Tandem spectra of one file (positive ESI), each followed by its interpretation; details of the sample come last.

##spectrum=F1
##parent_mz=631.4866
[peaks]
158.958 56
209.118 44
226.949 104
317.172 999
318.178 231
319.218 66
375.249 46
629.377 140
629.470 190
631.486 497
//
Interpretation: Tentative composition C37H68NaO6+. It comes off at 559 s.
Peaks: m/z 631.486 C37H68NaO6+ (precursor); m/z 375.249 C21H36NaO4+; m/z 318.178 C17H27NaO4+•

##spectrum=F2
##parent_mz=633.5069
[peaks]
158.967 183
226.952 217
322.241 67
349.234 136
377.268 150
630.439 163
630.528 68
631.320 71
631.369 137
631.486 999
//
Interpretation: Tentative composition C39H69O6+. It comes off at 555 s.

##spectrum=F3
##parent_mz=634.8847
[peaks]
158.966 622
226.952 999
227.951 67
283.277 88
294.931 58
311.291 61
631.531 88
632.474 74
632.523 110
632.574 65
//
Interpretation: Reads as inorganic or metal-containing ion. (p = 0.80). It comes off at 617 s.

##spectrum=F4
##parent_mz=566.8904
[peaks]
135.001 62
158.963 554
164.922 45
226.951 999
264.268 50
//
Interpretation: Probably not a sample metabolite as such: salt cluster ion, C8O8F12Na5+. (p = 0.86). It comes off at 584 s.

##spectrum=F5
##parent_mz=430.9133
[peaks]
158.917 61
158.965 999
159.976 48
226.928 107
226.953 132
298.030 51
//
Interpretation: Reads as inorganic or metal-containing ion. This scan alone may not settle the call. (p = 0.78). It comes off at 608 s.

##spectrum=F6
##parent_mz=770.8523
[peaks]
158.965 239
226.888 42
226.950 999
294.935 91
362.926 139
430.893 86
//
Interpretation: Probably not a sample metabolite as such: salt cluster ion, C11H7O18F6Na10+. (p = 0.90). It comes off at 643 s.

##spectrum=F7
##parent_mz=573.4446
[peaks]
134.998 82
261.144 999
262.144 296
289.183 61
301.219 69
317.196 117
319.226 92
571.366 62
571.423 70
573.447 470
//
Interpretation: Tentative composition C34H62NaO5+. This scan alone may not settle the call. (p = 0.66). It comes off at 551 s.
Peaks: m/z 573.447 C34H62NaO5+ (precursor); m/z 319.226 C20H31O3+; m/z 261.144 C14H22NaO3+

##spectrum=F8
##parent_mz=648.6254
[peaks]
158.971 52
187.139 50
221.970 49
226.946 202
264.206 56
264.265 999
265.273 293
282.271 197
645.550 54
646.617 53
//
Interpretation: Ranked ion formulas (unconfirmed): C42H82NO3+ (score 0.11, explains 28%). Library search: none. It comes off at 660 s.

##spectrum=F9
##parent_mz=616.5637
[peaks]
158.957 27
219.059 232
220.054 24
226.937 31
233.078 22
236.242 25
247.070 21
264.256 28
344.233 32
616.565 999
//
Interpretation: Tentative composition C40H74NO3+. This scan alone may not settle the call. It comes off at 638 s.

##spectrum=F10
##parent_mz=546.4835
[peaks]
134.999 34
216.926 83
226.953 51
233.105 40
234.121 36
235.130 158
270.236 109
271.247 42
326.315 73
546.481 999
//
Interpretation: Tentative composition C35H64NO3+. This scan alone may not settle the call. It comes off at 550 s.

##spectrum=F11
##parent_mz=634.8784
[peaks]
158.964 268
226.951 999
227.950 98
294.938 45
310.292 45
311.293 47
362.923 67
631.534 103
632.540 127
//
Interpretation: Reads as inorganic or metal-containing ion. (p = 0.80). It comes off at 622 s.

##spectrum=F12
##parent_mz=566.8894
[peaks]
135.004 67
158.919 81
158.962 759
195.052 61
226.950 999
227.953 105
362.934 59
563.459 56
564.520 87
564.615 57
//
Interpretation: Probably not a sample metabolite as such: salt cluster ion, C8O8F12Na5+. (p = 0.86). It comes off at 583 s.

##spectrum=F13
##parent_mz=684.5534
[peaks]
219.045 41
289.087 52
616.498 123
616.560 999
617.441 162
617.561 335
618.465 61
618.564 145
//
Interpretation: Reads as inorganic or metal-containing ion. (p = 0.80). It comes off at 640 s.

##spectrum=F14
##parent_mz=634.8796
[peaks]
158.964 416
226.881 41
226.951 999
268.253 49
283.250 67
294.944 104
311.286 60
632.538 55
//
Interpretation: Reads as inorganic or metal-containing ion. (p = 0.80). It comes off at 637 s.

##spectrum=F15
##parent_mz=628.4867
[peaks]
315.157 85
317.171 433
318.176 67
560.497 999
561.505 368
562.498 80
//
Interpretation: Tentative composition C37H67NNaO5+. Another ion of the same compound would help confirm this. (p = 0.54). It comes off at 563 s.
Peaks: m/z 561.505 C36H67NO3+•

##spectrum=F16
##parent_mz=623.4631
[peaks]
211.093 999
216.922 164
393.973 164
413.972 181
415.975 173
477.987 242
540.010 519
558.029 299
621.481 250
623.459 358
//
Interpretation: Tentative composition C38H64NaO5+. Another ion of the same compound would help confirm this. It comes off at 557 s.

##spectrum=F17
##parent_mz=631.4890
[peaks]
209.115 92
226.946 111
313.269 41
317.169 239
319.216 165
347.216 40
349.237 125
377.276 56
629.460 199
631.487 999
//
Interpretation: Tentative composition C37H68NaO6+. It comes off at 556 s.

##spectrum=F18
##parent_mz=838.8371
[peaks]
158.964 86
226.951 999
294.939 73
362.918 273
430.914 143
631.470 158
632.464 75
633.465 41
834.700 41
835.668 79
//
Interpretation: Probably not a sample metabolite as such: salt cluster ion, C12H8O20F6Na11+. (p = 0.89). It comes off at 664 s.

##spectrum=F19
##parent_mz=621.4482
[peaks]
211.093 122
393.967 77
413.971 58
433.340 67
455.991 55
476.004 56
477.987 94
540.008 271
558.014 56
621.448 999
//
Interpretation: Tentative composition C38H62NaO5+. Another ion of the same compound would help confirm this. It comes off at 550 s.

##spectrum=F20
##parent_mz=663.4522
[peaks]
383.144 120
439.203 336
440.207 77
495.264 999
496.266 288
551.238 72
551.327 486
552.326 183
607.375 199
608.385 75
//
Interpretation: Likely Tris(2,4-di-tert-butylphenyl)phosphate, CC(C)(C)c1ccc(OP(=O)(Oc2ccc(C(C)(C)C)cc2C(C)(C)C)Oc2ccc(C(C)(C)C)cc2C(C)(C)C)c(C(C)(C)C)c1 (C42H63O4P, [M+H]+). Likely class: Organic phosphoric acids and derivatives. (p = 0.82). It comes off at 592 s.
Structure candidates for C42H63O4P [M+H]+, most likely first: 82% Tris(2,4-di-tert-butylphenyl)phosphate, CC(C)(C)c1ccc(OP(=O)(Oc2ccc(C(C)(C)C)cc2C(C)(C)C)Oc2ccc(C(C)(C)C)cc2C(C)(C)C)c(C(C)(C)C)c1; 18% something else
Peaks: m/z 551.327 C34H48O4P+; m/z 495.264 C30H40O4P+; m/z 439.203 C26H32O4P+

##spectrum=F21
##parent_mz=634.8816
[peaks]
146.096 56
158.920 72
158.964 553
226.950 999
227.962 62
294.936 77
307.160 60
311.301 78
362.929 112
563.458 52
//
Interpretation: Reads as inorganic or metal-containing ion. (p = 0.80). It comes off at 591 s.

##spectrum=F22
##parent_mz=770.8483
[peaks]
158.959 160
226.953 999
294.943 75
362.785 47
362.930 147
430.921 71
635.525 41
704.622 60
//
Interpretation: Probably not a sample metabolite as such: salt cluster ion, C11H7O18F6Na10+. (p = 0.90). It comes off at 633 s.

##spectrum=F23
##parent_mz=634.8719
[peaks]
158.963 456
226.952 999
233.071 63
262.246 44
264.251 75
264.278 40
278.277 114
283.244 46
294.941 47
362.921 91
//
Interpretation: Reads as inorganic or metal-containing ion. (p = 0.80). It comes off at 667 s.

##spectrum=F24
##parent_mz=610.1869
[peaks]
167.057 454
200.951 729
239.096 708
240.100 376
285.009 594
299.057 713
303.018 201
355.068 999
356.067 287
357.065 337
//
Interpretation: Reads as siloxane background ion. This scan alone may not settle the call. (p = 0.89). It comes off at 589 s.

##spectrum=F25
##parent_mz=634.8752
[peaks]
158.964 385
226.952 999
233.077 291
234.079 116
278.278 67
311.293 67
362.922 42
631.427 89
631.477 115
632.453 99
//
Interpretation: Reads as inorganic or metal-containing ion. This scan alone may not settle the call. (p = 0.78). It comes off at 654 s.

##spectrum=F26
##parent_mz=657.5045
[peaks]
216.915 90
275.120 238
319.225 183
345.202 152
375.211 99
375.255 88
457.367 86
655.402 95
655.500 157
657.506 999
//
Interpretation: Tentative composition C39H70NaO6+. This scan alone may not settle the call. It comes off at 562 s.

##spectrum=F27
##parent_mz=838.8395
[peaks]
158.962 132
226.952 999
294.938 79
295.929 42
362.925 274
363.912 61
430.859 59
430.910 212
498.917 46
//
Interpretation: Probably not a sample metabolite as such: salt cluster ion, C12H8O20F6Na11+. (p = 0.89). It comes off at 671 s.

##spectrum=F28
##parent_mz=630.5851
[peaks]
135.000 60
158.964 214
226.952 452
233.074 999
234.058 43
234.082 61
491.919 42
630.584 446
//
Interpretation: Tentative composition C41H76NO3+. This scan alone may not settle the call. Much of the strong signal is not assigned to this ion. It comes off at 663 s.

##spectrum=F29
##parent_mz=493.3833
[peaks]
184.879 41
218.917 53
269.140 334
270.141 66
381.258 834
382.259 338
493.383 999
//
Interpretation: Ranked ion formulas (unconfirmed): C25H53N2O7+ (score 0.13, explains 65%). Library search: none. It comes off at 549 s.

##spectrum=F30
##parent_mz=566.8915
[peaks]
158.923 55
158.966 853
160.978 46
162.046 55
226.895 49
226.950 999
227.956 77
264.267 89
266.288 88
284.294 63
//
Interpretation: Probably not a sample metabolite as such: salt cluster ion, C8O8F12Na5+. (p = 0.86). It comes off at 617 s.

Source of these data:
Source given for the study: animalia
Acquired on: maXis
Preparation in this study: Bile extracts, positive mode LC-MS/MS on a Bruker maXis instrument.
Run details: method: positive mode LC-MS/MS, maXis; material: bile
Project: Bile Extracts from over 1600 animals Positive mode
Keywords: Bile Acids, Animals, Bile Salts
